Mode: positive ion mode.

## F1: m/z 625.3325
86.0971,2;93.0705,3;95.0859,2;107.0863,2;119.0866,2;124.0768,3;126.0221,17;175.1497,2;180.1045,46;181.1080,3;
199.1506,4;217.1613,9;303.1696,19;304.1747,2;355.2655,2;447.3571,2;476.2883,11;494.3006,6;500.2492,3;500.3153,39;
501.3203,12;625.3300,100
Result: Low-mass fragments fit 124.0768 C7H10NO+, 107.0863 C8H11+, 93.0705 C7H9+. RT = 225 s

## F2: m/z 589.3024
180.1020,5 (C10H14NO2+);291.1950,9 (C18H27O3+);299.1381,47 (C17H19N2O3+);301.1533,10 (C17H21N2O3+);333.1827,23 (C18H25N2O4+);334.1871,6;343.1651,14 (C19H23N2O4+);346.1909,42 (C22H24N3O+);347.1935,11;348.2064,43 (C22H26N3O+);
349.2104,11;392.1962,18 (C23H26N3O3+);393.1979,5;405.2047,9;406.2117,27 (C24H28N3O3+);407.2144,9;421.2364,18;447.2147,6 (C28H31O5+);464.2182,100 (C26H30N3O5+);465.2237,79 (C26H31N3O5+•);
466.2318,60 (C26H32N3O5+);589.3016,33 (C33H41N4O6+ precursor)
Result: Likely formula C33H40N4O6 ([M+H]+, ion C33H41N4O6+). Likely class: Tetrapyrroles and derivatives. Confidence 0.86. RT = 226 s.
Chance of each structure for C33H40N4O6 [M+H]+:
CC=C1C(=CC2=NC(=Cc3[nH]c(CC4NC(=O)C(CC)=C4C)c(C)c3CCC(=O)O)C(CCC(=O)O)=C2C)NC(=O)C1C (in silico), p=0.13
none of these, p=0.87

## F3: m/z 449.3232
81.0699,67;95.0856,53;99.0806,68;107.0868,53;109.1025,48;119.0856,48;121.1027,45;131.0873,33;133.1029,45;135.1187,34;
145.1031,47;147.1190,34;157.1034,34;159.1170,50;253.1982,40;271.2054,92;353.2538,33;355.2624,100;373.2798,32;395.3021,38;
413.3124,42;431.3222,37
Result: Best ion formula, uncertain: C27H45O5+. This scan alone may not settle the call. RT = 228 s

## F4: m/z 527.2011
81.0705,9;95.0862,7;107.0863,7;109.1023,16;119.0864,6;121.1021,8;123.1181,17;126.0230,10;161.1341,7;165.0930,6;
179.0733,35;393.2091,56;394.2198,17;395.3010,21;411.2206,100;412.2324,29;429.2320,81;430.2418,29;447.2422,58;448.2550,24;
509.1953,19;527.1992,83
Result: Low-mass fragments fit 121.1021 C9H13+, 119.0864 C9H11+, 107.0863 C8H11+, 95.0862 C7H11+, 81.0705 C6H9+. RT = 228 s

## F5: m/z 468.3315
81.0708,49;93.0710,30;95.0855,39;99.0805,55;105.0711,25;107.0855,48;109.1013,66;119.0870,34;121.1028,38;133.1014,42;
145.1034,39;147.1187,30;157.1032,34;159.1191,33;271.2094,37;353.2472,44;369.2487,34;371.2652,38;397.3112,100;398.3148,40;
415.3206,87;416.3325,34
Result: Best ion formula, uncertain: C26H46NO6+. RT = 228 s

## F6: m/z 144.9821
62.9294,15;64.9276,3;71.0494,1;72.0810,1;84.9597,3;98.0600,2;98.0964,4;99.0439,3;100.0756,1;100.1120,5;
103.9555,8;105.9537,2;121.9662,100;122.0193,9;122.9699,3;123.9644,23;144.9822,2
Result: Likely inorganic or metal-containing ion. Confidence 0.80. RT = 229 s

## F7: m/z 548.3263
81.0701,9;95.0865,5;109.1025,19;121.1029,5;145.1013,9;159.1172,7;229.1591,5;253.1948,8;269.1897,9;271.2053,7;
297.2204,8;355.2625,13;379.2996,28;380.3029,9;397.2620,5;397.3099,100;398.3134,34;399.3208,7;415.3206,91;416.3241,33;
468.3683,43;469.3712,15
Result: Best ion formula, uncertain: C27H50NO8S+. RT = 229 s

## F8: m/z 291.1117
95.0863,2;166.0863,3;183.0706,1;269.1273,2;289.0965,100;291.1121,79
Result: Formula candidates: C18H15N2O2+ (84% of fragment height); C10H19N4O4S+ (92% of fragment height). RT = 230 s

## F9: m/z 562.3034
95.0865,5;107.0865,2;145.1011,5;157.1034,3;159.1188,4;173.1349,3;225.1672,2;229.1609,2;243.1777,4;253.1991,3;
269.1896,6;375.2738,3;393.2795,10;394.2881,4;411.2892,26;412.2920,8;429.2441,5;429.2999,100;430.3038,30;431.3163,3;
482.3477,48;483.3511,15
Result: Best ion formula, uncertain: C27H48NO9S+. This scan alone may not settle the call. RT = 230 s

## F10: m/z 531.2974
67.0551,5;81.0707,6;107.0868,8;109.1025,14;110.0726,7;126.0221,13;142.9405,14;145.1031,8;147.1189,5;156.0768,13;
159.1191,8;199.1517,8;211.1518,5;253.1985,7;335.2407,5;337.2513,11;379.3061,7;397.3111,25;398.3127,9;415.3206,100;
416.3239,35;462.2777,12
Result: Best ion formula, uncertain: C27H47O8S+. This ion alone may not settle the call. RT = 231 s

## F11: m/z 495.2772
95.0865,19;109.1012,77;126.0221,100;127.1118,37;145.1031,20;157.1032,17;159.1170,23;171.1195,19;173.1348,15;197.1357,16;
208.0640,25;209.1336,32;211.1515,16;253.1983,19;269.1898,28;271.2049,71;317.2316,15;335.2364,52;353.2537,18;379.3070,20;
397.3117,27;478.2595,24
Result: Low-mass fragments fit 159.1170 C12H15+, 109.1012 C8H13+, 95.0865 C7H11+. RT = 231 s

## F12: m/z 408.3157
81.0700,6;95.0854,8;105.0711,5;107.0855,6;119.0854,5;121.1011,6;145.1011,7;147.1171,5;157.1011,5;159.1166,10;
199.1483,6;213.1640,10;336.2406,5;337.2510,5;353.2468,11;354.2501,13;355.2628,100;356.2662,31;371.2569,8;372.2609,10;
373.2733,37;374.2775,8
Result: Low-mass fragments fit 159.1166 C12H15+, 157.1011 C12H13+, 147.1171 C11H15+, 145.1011 C11H13+, 121.1011 C9H13+, 107.0855 C8H11+, 95.0854 C7H11+, 81.0700 C6H9+. RT = 231 s

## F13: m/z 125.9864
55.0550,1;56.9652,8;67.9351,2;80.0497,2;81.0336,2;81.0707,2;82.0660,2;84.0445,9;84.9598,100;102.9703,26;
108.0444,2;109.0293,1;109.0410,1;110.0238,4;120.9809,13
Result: Likely calcium adduct ion: CaC3H4NO2+. Confidence 0.65. RT = 232 s

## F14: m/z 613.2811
126.0221,39 (C2H8NO3S+);159.1169,7 (C12H15+);180.1020,9 (C10H14NO2+);199.1484,7 (C15H19+);208.0639,15 (C7H14NO4S+);209.1325,17;211.1485,4 (C16H19+);213.1638,8 (C16H21+);227.1431,18 (C16H19O+);227.1830,9 (C14H27S+);
319.2415,24;320.2446,7;337.2520,51;338.2552,14;462.2673,100 (C22H40NO9+);463.2706,34;464.2692,6;480.2782,36 (C22H42NO10+);481.2820,12;498.2883,18;
499.2905,7;516.2996,7 (C26H46NO7S+ (H3NO3S lost))
Result: Tentatively 3-Sulfocholyltaurine, CC(CCC(=O)NCCS(=O)(=O)O)C1CCC2C3C(O)CC4CC(OS(=O)(=O)O)CCC4(C)C3CC(O)C12C or a related isomer (C26H45NO10S2, [M+NH4]+). Likely class: Steroids and steroid derivatives. Confidence 0.52. RT = 233 s.
Chance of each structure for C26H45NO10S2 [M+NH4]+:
3-Sulfocholyltaurine, CC(CCC(=O)NCCS(=O)(=O)O)C1CCC2C3C(O)CC4CC(OS(=O)(=O)O)CCC4(C)C3CC(O)C12C, p=0.28
CC(CCC(=O)NCCS(=O)(=O)O)C1CCC2C3C(OS(=O)(=O)O)CC4CC(O)CCC4(C)C3CC(O)C12C, p=0.14
CC(CCC(=O)NCCS(=O)(=O)O)C1CCC2C3C(O)CC4CC(O)CCC4(C)C3CC(OS(=O)(=O)O)C12C (in silico), p=0.03
none of these, p=0.55

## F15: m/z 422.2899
95.0854,8 (C7H11+);119.0871,8;145.1014,9 (C11H13+);199.1480,8 (C15H19+);209.1326,22 (C16H17+);213.1637,12 (C16H21+);227.1430,15 (C16H19O+);229.1588,18 (C16H21O+);307.2053,8 (C22H27O+);323.2362,51 (C23H31O+ (CH9NO4 lost));
324.2399,13;333.2208,20 (C24H29O+ (H11NO4 lost));341.2475,16 (C23H33O2+ (CH7NO3 lost));351.2317,71 (C24H31O2+ (H9NO3 lost));352.2349,19;353.2472,12;369.2423,100 (C24H33O3+ (2 H2O + NH3 lost));370.2457,31;371.2560,12;387.2527,81 (C24H35O4+ (H2O + NH3 lost));
388.2567,24;405.2637,19 (C24H37O5+ (NH3 lost))
Result: Tentatively 3a-7,12-diketo-cholanic-acid, CC(CCC(=O)O)C1CCC2C3C(=O)CC4CC(O)CCC4(C)C3CC(=O)C12C or a related isomer (C24H36O5, [M+NH4]+). Likely class: Steroids and steroid derivatives. Confidence 0.66. RT = 233 s.
Chance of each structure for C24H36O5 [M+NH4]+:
3a-7,12-diketo-cholanic-acid, CC(CCC(=O)O)C1CCC2C3C(=O)CC4CC(O)CCC4(C)C3CC(=O)C12C, p=0.34
3alpha-Hydroxy-1,7-dioxo-5beta-cholan-24-oic Acid, CC(CCC(=O)O)C1CCC2C3C(=O)CC4CC(O)CC(=O)C4(C)C3CCC12C, p=0.05
CC(CCC(=O)O)C1CCC2C3CC(=O)C4CC(=O)CCC4(C)C3CC(O)C12C, p=0.03
none of these, p=0.58

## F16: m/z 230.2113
55.0547,22 (C4H7+);57.0703,24 (C4H9+);69.0701,50 (C5H9+);81.0700,33 (C6H9+);83.0856,46 (C6H11+);95.0855,44 (C7H11+);97.0648,24 (C6H9O+);97.1012,52 (C7H13+);107.0857,30 (C8H11+);111.0817,17;
111.1180,17;121.1028,44;125.0965,21 (C8H13O+);135.1171,32 (C10H15+ (C3H13NO2 lost));139.1138,17;177.1640,100 (C13H21+ (2 H2O + NH3 lost));178.1672,20;195.1747,45 (C13H23O+ (H2O + NH3 lost));204.1021,25;204.1388,22;
212.2045,23;230.2151,19
Result: Likely formula C13H27NO2 ([M+H]+, ion C13H28NO2+). Likely class: Fatty Acyls. Confidence 0.81. RT = 233 s.
Chance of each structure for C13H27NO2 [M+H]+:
NC(=O)CCCCCCCCCCCCO (in silico), p=0.07
13-amino-tridecanoic acid, NCCCCCCCCCCCCC(=O)O, p=0.05
12-aminotridecanoic acid, CC(N)CCCCCCCCCCC(=O)O, p=0.05
none of these, p=0.83

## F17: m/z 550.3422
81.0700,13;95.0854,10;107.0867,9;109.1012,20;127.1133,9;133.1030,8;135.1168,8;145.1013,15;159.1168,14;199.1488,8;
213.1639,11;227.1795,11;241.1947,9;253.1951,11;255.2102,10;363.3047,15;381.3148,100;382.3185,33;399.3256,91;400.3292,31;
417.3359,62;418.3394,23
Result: Likely formula C27H48O8S ([M+NH4]+, ion C27H52NO8S+). RT = 234 s

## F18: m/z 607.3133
124.0773,2;126.0237,2;148.0758,23 (C9H10NO+);149.0816,2;150.0932,3;166.0863,100 (C9H12NO2+);167.0898,8;168.1018,8 (C9H14NO2+);180.1019,20 (C10H14NO2+);181.1055,2;
197.0841,3;273.1590,6 (C16H21N2O2+);274.1660,2;287.1435,3;291.1696,23 (C16H23N2O3+);292.1725,4;293.1847,3;301.1593,3;303.1687,7 (C17H23N2O3+);305.1494,3;
347.1659,1;359.1604,2
Result: Best ion formula, uncertain: C33H43N4O7+. Likely class: Tetrapyrroles and derivatives. Confidence 0.88. RT = 235 s

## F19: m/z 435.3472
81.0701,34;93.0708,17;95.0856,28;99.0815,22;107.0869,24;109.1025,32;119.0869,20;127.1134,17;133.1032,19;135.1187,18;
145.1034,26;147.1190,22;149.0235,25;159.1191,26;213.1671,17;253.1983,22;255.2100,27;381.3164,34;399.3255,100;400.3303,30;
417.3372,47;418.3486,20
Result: The ion is C27H47O4+. This scan alone may not settle the call. RT = 235 s

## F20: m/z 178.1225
56.9656,1;58.0656,22 (C3H8N+);59.0736,2;88.0215,8;91.0543,10 (C7H7+ (C4H9NO lost));92.0584,1;93.0708,1;95.0862,2;105.0715,3;119.0492,50 (C8H7O+ (C3H9N lost));
119.0872,4;120.0541,4;121.0657,1;121.1032,1;133.1027,3;135.1184,1;147.0454,1;151.0771,1;155.9765,3;161.1228,1;
161.1348,4;178.1227,100 (C11H16NO+ precursor)
Result: The ion is C11H16NO+. This scan alone may not settle the call. Confidence 0.98. RT = 236 s.
Chance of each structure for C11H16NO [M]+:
(3-formylphenyl)methyl-trimethylazanium, C[N+](C)(C)Cc1cccc(C=O)c1, p=0.07
(2-formylphenyl)methyl-trimethylazanium, C[N+](C)(C)Cc1ccccc1C=O, p=0.04
none of these, p=0.89

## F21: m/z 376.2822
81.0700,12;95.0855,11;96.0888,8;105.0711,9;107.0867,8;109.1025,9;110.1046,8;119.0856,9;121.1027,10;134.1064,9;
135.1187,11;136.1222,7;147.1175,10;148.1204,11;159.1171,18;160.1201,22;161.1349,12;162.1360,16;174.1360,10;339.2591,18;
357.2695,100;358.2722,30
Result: Best ion formula, uncertain: C23H38NO3+. RT = 240 s

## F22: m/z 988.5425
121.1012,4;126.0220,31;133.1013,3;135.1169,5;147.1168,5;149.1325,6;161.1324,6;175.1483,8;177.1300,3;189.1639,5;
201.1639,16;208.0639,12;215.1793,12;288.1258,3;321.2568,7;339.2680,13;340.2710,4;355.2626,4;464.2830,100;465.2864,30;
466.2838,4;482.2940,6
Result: Low-mass fragments fit 161.1324 C12H17+, 149.1325 C11H17+, 135.1169 C10H15+. RT = 241 s

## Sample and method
Sample origin: Mus musculus
Mass spectrometer: Q-Exactive
Preparation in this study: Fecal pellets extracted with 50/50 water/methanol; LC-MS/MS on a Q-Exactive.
Sample metadata: genotype: LDLR knockout; medium: high-fat diet; dose: 4 weeks; material: feces; time: collection 7; latitude and longitude as deposited: 32.84 N, 117.26 W; setting: On counter; extract: 50/50 water/methanol; cage: 11; treatment: room air control
Title: Mouse Fecal Metabolites
